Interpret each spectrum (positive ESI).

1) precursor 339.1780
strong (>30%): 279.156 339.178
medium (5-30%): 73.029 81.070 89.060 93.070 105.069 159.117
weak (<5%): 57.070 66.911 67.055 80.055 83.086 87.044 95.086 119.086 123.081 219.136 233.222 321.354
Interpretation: C16H28NaO6+; most likely C16H28O6 as [M+Na]+. No structure assigned. RT = 5.1 min.
Peaks:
57.070 C4H9+
67.055 C5H7+
73.029 C3H5O2+
81.070 C6H9+
83.086 C6H11+
87.044 C4H7O2+
89.060 C4H9O2+
93.070 C7H9+
95.086 C7H11+
105.069 C8H9+
119.086 C9H11+
123.081 C8H11O+
159.117 C12H15+ (C4H13NaO6 lost)
219.136 C12H20NaO2+ (C4H8O4 lost)
279.156 C14H24NaO4+ (C2H4O2 lost)
339.178 C16H28NaO6+ precursor

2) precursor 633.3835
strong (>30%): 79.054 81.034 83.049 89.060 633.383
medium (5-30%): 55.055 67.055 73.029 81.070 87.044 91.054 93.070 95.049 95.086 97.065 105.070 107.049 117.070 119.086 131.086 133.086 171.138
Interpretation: Tentative formulas, best first: C32H57O12+ (100% of fragment height). Top candidate: [M+H]+ of C32H56O12. Assuming C32H57O12+: peaks explained: 171.138 C10H19O2+, 131.086 C10H11+, 119.086 C9H11+, 117.070 C9H9+, 107.049 C7H7O+, 105.070 C8H9+, 97.065 C6H9O+, 95.086 C7H11+, 95.049 C6H7O+, 93.070 C7H9+, 91.054 C7H7+, 89.060 C4H9O2+, 87.044 C4H7O2+, 83.049 C5H7O+, 81.070 C6H9+, 81.034 C5H5O+, 79.054 C6H7+, 73.029 C3H5O2+, 67.055 C5H7+, 55.055 C4H7+. RT = 5.1 min

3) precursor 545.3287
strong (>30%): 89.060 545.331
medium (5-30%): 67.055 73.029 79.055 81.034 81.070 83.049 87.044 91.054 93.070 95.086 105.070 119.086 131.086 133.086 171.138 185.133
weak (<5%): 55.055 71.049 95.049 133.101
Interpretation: Tentative composition C26H50NaO10+. This ion alone may not settle the call. RT = 5.1 min.
Peaks:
55.055 C4H7+
67.055 C5H7+
71.049 C4H7O+
73.029 C3H5O2+
79.055 C6H7+
81.034 C5H5O+
81.070 C6H9+
83.049 C5H7O+
87.044 C4H7O2+
89.060 C4H9O2+
91.054 C7H7+
93.070 C7H9+
95.049 C6H7O+
95.086 C7H11+
105.070 C8H9+
119.086 C9H11+
131.086 C10H11+
171.138 C10H19O2+
185.133 C14H17+
545.331 C26H50NaO10+ precursor

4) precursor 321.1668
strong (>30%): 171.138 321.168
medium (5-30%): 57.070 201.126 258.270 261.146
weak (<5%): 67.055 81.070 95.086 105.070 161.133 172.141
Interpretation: C16H26NaO5+; most likely C16H26O5 as [M+Na]+. No structure assigned. A better scan would help confirm this. RT = 5.1 min.
Peaks:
57.070 C4H9+
81.070 C6H9+
95.086 C7H11+
171.138 C10H19O2+ (C6H7NaO3 lost)
201.126 C12H18NaO+ (C4H8O4 lost)
261.146 C14H22NaO3+ (C2H4O2 lost)
321.168 C16H26NaO5+ precursor

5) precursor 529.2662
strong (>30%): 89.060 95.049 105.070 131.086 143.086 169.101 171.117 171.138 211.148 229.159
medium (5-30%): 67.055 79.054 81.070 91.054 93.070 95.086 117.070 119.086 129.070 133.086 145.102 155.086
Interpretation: C26H41O11+; most likely C26H40O11 as [M+H]+. No structure assigned. RT = 5.1 min.
Peaks:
67.055 C5H7+
79.054 C6H7+
81.070 C6H9+
89.060 C4H9O2+
91.054 C7H7+
93.070 C7H9+
95.049 C6H7O+
95.086 C7H11+
105.070 C8H9+
117.070 C9H9+
119.086 C9H11+
129.070 C10H9+
131.086 C10H11+
143.086 C11H11+
145.102 C11H13+
155.086 C12H11+
169.101 C13H13+
171.117 C13H15+
171.138 C10H19O2+
211.148 C16H19+
229.159 C16H21O+

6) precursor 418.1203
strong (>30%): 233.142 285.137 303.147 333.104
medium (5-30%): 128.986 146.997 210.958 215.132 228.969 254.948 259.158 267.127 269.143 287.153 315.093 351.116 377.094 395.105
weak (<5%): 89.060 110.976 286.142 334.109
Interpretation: Likely metal adduct ion. RT = 5.1 min

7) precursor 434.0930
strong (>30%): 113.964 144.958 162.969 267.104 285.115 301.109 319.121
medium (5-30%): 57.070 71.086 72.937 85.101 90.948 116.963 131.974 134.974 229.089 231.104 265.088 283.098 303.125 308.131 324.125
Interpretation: Likely iron adduct ion: FeC16H28NO7S+. RT = 5.1 min

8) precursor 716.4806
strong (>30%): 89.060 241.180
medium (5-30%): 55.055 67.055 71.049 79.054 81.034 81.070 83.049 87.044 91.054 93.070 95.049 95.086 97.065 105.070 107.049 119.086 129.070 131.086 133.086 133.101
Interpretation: By mass alone: 131.086 C10H11+, 129.070 C10H9+, 119.086 C9H11+, 107.049 C7H7O+, 105.070 C8H9+, 97.065 C6H9O+, 95.086 C7H11+, 95.049 C6H7O+, 93.070 C7H9+, 91.054 C7H7+, 89.060 C4H9O2+, 87.044 C4H7O2+, 83.049 C5H7O+, 81.070 C6H9+, 81.034 C5H5O+, 79.054 C6H7+, 71.049 C4H7O+, 67.055 C5H7+, 55.055 C4H7+. Possible markers: 89.060 (polyethylene glycol unit). RT = 5.2 min

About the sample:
MS platform: Q Exactive
Study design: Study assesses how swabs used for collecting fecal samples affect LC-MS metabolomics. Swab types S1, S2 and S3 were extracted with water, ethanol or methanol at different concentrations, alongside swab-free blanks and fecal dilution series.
Sample metadata: method: C18 RP-UHPLC Q Exactive positive; run type: blank
Dataset: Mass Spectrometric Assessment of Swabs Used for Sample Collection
Tags: Swab, metabolomics, GNPS, feces
